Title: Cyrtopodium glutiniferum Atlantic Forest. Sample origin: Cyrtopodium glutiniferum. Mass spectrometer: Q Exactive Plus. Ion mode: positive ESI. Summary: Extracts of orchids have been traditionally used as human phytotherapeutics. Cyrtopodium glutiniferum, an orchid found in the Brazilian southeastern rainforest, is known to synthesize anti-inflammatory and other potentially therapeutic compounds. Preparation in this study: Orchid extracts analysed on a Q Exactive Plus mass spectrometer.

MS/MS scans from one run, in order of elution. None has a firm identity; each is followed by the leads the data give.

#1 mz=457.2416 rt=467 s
457.2477 100 C19H33N6O7+ (precursor)
86.0972 66 C5H12N+
72.0816 63 C4H10N+
203.0530 29
70.0659 28 C4H8N+
136.0761 25 C8H10NO+
143.1180 24 C7H15N2O+
107.0495 24 C7H7O+
270.1822 19 C13H24N3O3+
369.2499 14
171.1138 13 C8H15N2O2+
84.0815 7 C5H10N+
137.0602 6 C8H9O2+
171.1500 6 C9H19N2O+
167.0706 6 C9H11O3+
277.1494 5
295.1525 5
85.0291 5 C4H5O2+
267.1347 4 C13H19N2O4+
189.1241 4 C8H17N2O3+
120.0808 4 C8H10N+
127.0395 4 C6H7O3+
Assignment: Tentative composition C19H33N6O7+. This spectrum alone may not be enough to confirm it.

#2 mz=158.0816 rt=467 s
117.0704 100
158.0816 62 C7H12NO3+ (precursor)
112.0763 40 C6H10NO+ (CH2O2 lost)
131.0862 39
72.0453 34 C3H6NO+ (C4H6O2 lost)
98.0607 28 C5H8NO+ (C2H4O2 lost)
84.0816 26 C5H10N+ (C2H2O3 lost)
95.0498 25 C6H7O+ (CH5NO2 lost)
55.9353 22
140.0711 21 C7H10NO2+ (H2O lost)
146.9620 18
70.0660 18 C4H8N+ (C3H4O3 lost)
116.0714 16 C5H10NO2+ (C2H2O lost)
114.0555 14 C5H8NO2+ (C2H4O lost)
71.0499 13 C4H7O+ (C3H5NO2 lost)
100.0762 12 C5H10NO+ (C2H2O2 lost)
57.0343 12 C3H5O+
95.0861 12
67.0549 12 C5H7+ (C2H5NO3 lost)
141.0187 11
91.0549 11
128.9512 11
Assignment: Ion C7H12NO3+, likely [M+H]+ of C7H11NO3; structure open.

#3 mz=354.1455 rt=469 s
354.1458 100 C19H20N3O4+ (precursor)
150.0554 82 C8H8NO2+
130.0657 70 C9H8N+
152.0710 68 C8H10NO2+
163.0870 38 C9H11N2O+
281.1291 37 C17H17N2O2+ (C2H3NO2 lost)
225.0875 28 C10H13N2O4+
310.1559 27 C18H20N3O2+ (CO2 lost)
134.0606 22 C8H8NO+
275.1186 22 C18H15N2O+ (CH5NO3 lost)
249.1030 17 C16H13N2O+
292.1454 15 C18H18N3O+ (CH2O3 lost)
293.1264 14
207.0773 13 C10H11N2O3+
159.0922 12 C10H11N2+
267.1135 11 C16H15N2O2+ (C3H5NO2 lost)
282.1320 10
181.0978 10 C9H13N2O2+
263.1182 8
151.0589 8
136.0762 8 C8H10NO+
311.1587 8
Assignment: Ion C19H20N3O4+, likely [M+H]+ of C19H19N3O4; structure open.
Chance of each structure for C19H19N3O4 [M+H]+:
  0.46 Cc1ncc(CO)c(C2NC(C(=O)O)Cc3c2[nH]c2ccccc32)c1O
  0.09 Cc1ncc(CO)c(C=NC(Cc2c[nH]c3ccccc23)C(=O)O)c1O
  0.03 O=C(O)C1=CC(=CC=NC(Cc2c[nH]c3ccccc23)C(=O)O)CCN1
  0.42 none of these

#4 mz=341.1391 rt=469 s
137.0600 100 C8H9O2+
341.1361 37
187.0759 33 C12H11O2+
323.1277 29
291.1020 24
136.0623 23
311.1282 19
217.0862 18 C13H13O3+
175.0761 18 C11H11O2+
85.0291 16 C4H5O2+
163.0604 15 C6H11O5+
107.0498 15 C7H7O+
161.0600 13 C10H9O2+
263.1071 12 C18H15O2+ (C2H6O3 lost)
270.0883 11
189.0911 11 C12H13O2+
73.0291 10 C3H5O2+
324.1318 10
248.0826 9
219.0805 9
133.0651 9 C9H9O+
86.0971 8
Assignment: Tentatively pinoresinol, COc1cc(C2OCC3C(c4ccc(O)c(OC)c4)OCC23)ccc1O (C20H22O6, [M+H-H2O]+).
Chance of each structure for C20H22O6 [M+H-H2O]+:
  0.68 pinoresinol, COc1cc(C2OCC3C(c4ccc(O)c(OC)c4)OCC23)ccc1O
  0.08 COc1cc(C2c3cc(O)c(OC)cc3CC3C(O)OCC23)ccc1O
  0.07 COc1cc(C2c3cc(O)c(OC)cc3C(O)C3COCC23)ccc1O
  0.17 none of these

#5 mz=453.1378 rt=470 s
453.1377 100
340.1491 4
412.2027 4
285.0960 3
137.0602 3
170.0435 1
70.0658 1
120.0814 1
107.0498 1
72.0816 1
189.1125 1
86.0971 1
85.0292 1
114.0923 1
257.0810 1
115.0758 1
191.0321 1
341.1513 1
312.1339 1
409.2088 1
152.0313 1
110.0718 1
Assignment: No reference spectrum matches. No confident formula. Low-mass fragments fit 120.0814 C8H10N+, 115.0758 C6H11O2+, 114.0923 C6H12NO+, 110.0718 C5H8N3+, 107.0498 C7H7O+, 86.0971 C5H12N+, 85.0292 C4H5O2+, 72.0816 C4H10N+, 70.0658 C4H8N+.

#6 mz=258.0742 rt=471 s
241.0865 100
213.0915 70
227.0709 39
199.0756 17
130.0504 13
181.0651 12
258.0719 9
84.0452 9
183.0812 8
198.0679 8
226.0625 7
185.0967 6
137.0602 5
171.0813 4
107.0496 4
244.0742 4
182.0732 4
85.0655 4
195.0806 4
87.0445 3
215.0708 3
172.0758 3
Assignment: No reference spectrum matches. No confident formula. Low-mass fragments fit 130.0504 C5H8NO3+, 84.0452 C4H6NO+.

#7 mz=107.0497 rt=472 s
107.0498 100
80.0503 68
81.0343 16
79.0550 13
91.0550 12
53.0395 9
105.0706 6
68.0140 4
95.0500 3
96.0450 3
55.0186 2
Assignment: Composition C7H7O+; not identified further. Possibly formed in the source.

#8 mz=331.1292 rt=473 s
331.1312 100 C17H19N2O5+ (precursor)
267.1133 32 C16H15N2O2+ (CH2O2 + H2O lost)
313.1191 23 C17H17N2O4+ (H2O lost)
295.1086 23 C17H15N2O3+ (2 H2O lost)
72.0816 12 C4H10N+
239.1186 12 C15H15N2O+ (C2H4O4 lost)
98.9849 10
314.1219 7
268.1169 7
296.1123 6
151.1119 6 C10H15O+
107.0862 5 C8H11+
85.0291 4 C4H5O2+
107.0499 4 C7H7O+
200.1473 3
93.0705 3 C7H9+
173.0448 3 C7H9O5+
285.1245 3 C16H17N2O3+ (CH2O2 lost)
95.0861 2 C7H11+
73.0848 2
199.1443 2
172.1529 2
Assignment: Tentative composition C17H19N2O5+. A better scan would help confirm this.

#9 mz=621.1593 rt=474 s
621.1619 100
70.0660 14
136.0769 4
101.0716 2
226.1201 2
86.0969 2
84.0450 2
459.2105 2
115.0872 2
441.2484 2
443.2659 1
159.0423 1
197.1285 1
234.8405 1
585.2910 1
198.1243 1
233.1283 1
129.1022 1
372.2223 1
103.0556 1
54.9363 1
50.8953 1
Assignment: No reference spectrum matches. No confident formula. Low-mass fragments fit 136.0769 C8H10NO+, 115.0872 C5H11N2O+, 101.0716 C4H9N2O+, 86.0969 C5H12N+, 84.0450 C4H6NO+, 70.0660 C4H8N+.

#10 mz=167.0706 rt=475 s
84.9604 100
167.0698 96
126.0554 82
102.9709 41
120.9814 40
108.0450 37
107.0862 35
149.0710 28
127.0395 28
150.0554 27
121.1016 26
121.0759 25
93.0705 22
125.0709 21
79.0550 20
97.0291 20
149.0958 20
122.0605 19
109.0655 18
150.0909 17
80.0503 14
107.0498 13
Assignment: Tentative composition C9H11O3+. Much of the strong signal is not assigned to this ion.

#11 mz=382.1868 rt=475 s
70.0660 100 C4H8N+
382.1901 64 C19H28NO7+ (precursor)
130.0870 18 C6H12NO2+
69.0342 9 C4H5O+
107.0497 9 C7H7O+
127.0396 4
71.0692 4
85.0289 4
81.0343 4
84.0815 4
137.0603 4
274.1297 4
97.0287 4
128.0710 3
365.1349 3
121.0645 3
104.1074 3
238.1064 3
109.0294 2
87.0447 2
109.0651 2
151.0755 2
Assignment: Ion C19H28NO7+, likely [M+H]+ of C19H27NO7; structure open.
Chance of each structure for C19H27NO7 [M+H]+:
  0.14 O=C(CC1CCCN1)OCC1OC(OCc2ccccc2)C(O)C(O)C1O (in silico)
  0.86 none of these

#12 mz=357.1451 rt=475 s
137.0602 100 C8H9O2+
339.1790 43
161.0593 29
221.0917 28
204.0657 27
91.0545 25 C7H7+
172.0388 24
162.0671 23
70.0656 21 C4H8N+
313.1252 21
341.2155 20
107.0493 20 C7H7O+
103.0755 19 C5H11O2+
89.0598 19
203.0697 19
59.0499 18 C3H7O+
175.0871 17 C10H11N2O+
177.0544 10
175.0736 9
86.0967 9 C5H12N+
340.1760 9
289.0517 8
Assignment: Tentatively COc1cc(CNC(Cc2c[nH]c3ccc(O)cc23)C(=O)O)ccc1O (C19H20N2O5, [M+H]+).
Chance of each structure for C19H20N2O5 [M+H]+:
  0.64 COc1cc(CNC(Cc2c[nH]c3ccc(O)cc23)C(=O)O)ccc1O
  0.36 none of these

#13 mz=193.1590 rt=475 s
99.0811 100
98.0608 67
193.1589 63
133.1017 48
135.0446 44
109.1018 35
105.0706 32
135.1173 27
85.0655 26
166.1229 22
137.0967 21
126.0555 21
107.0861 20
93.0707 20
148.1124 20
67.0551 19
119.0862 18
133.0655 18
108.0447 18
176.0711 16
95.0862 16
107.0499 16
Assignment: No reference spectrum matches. No confident formula. Mass differences fit C4H8 to 137.0967. Low-mass fragments fit 137.0967 C9H13O+, 135.1173 C10H15+, 133.1017 C10H13+, 119.0862 C9H11+, 109.1018 C8H13+, 107.0861 C8H11+, 107.0499 C7H7O+, 105.0706 C8H9+, 99.0811 C6H11O+, 95.0862 C7H11+, 93.0707 C7H9+, 85.0655 C5H9O+, 67.0551 C5H7+.

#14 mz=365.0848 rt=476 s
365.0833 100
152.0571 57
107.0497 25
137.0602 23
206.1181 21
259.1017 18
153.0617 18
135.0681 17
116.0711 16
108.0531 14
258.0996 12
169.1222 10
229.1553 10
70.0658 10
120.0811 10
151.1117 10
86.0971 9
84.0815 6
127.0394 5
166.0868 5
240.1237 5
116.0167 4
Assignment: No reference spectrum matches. Tentative formulas, best first: C13H21N2O6S2+ (86% of fragment height). Low-mass fragments fit 127.0394 C6H7O3+, 120.0811 C8H10N+, 116.0711 C5H10NO2+, 107.0497 C7H7O+, 86.0971 C5H12N+, 84.0815 C5H10N+, 70.0658 C4H8N+.

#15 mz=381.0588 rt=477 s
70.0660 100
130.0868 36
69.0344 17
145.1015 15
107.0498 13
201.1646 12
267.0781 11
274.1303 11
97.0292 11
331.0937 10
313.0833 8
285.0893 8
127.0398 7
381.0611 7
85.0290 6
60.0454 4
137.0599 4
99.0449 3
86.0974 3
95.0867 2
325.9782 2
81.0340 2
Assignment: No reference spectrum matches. Tentative formulas, best first: C16H17N2O5S2+ (68% of fragment height). Low-mass fragments fit 130.0868 C6H12NO2+, 127.0398 C6H7O3+, 107.0498 C7H7O+, 97.0292 C5H5O2+, 85.0290 C4H5O2+, 70.0660 C4H8N+, 69.0344 C4H5O+.

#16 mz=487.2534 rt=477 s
487.2554 100 C23H36N4NaO6+ (precursor)
324.1903 20 C14H27N3NaO4+
211.1057 18
86.0971 8 C5H12N+
278.1845 7 C13H25N3NaO2+
325.1950 4
72.0816 4 C4H10N+
307.1907 3 C17H24N4Na+
137.0604 3 C8H9O2+
154.0848 3 C6H13NNaO2+
70.0659 3 C4H8N+
107.0497 2 C7H7O+
85.0290 1 C4H5O2+
147.0769 1 C5H11N2O3+
81.0345 1 C5H5O+
150.0540 1 C6H9NNaO2+
279.1892 1
84.0815 1 C5H10N+
129.1032 1 C6H13N2O+
199.1826 1 C11H23N2O+
212.1091 1
204.0644 1
Assignment: Ion C23H36N4NaO6+, likely [M+Na]+ of C23H36N4O6; structure open.

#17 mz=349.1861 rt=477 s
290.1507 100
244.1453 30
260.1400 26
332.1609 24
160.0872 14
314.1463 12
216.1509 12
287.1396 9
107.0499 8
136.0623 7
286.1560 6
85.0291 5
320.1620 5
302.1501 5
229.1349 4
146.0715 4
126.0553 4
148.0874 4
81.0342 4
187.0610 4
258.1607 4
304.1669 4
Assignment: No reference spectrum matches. Tentative formulas, best first: C15H26N4NaO4+ (76% of fragment height). Mass differences fit NH3 to 332.1609. Low-mass fragments fit 136.0623 C5H6N5+, 107.0499 C7H7O+, 85.0291 C4H5O2+.

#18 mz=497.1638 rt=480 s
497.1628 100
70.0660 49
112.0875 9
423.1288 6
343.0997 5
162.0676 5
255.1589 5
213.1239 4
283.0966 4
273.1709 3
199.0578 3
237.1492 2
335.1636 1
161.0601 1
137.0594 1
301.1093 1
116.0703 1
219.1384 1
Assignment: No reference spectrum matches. No confident formula. Low-mass fragments fit 112.0875 C5H10N3+, 70.0660 C4H8N+.

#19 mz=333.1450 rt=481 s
121.0653 100 C8H9O+
298.1079 37
273.1242 33 C15H17N2O3+ (C2H4O2 lost)
256.0970 29
228.1025 23 C14H14NO2+
189.1125 15 C9H17O4+
333.1461 12 C17H21N2O5+ (precursor)
230.1181 11 C14H16NO2+
122.0686 9
97.1020 8 C7H13+
280.0976 8 C17H14NO3+ (2 H2O + NH3 lost)
125.0965 8 C8H13O+
299.1121 8
270.1126 7
255.1129 7
257.1011 6
274.1277 6
93.0705 6 C7H9+
297.1241 6 C17H17N2O3+ (2 H2O lost)
160.0396 5 C9H6NO2+
271.1548 4
229.1058 4
Assignment: Tentative composition C17H21N2O5+.

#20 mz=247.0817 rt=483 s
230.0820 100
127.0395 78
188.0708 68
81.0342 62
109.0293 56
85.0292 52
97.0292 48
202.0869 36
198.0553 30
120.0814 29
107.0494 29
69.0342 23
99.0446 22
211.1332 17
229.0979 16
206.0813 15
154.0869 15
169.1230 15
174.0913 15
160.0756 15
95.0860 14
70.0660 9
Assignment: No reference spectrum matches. No confident formula. Mass differences fit C6H10O5 to 85.0292. Low-mass fragments fit 154.0869 C8H12NO2+, 127.0395 C6H7O3+, 120.0814 C8H10N+, 109.0293 C6H5O2+, 107.0494 C7H7O+, 99.0446 C5H7O2+, 97.0292 C5H5O2+, 85.0292 C4H5O2+, 81.0342 C5H5O+, 70.0660 C4H8N+, 69.0342 C4H5O+.

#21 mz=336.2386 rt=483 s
144.1023 100
120.0812 30
166.0866 21 C9H12NO2+
98.0972 21
255.1598 18 C14H23O4+ (C2H11NO2 lost)
273.1703 15 C14H25O5+ (C2H9NO lost)
130.0502 13
237.1494 12 C14H21O3+ (C2H13NO3 lost)
69.0706 11 C5H9+
107.0498 10 C7H7O+
99.0809 9 C6H11O+
177.0549 9
76.0401 9
70.0659 9
84.0812 9
95.0862 9 C7H11+
223.1080 5
158.0977 5 C11H12N+
81.0708 4 C6H9+
145.0289 4
231.1141 4
319.1291 4
Assignment: Tentative composition C16H34NO6+. This spectrum alone may not be enough to confirm it.

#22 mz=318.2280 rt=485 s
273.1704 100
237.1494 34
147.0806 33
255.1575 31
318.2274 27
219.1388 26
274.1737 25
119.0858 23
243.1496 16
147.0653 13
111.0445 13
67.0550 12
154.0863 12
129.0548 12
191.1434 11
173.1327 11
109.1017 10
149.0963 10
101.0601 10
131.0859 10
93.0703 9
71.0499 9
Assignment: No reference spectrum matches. No confident formula. Mass differences fit C2H7N to 273.1704. Low-mass fragments fit 129.0548 C6H9O3+, 111.0445 C6H7O2+, 109.1017 C8H13+, 101.0601 C5H9O2+, 93.0703 C7H9+, 71.0499 C4H7O+, 67.0550 C5H7+.
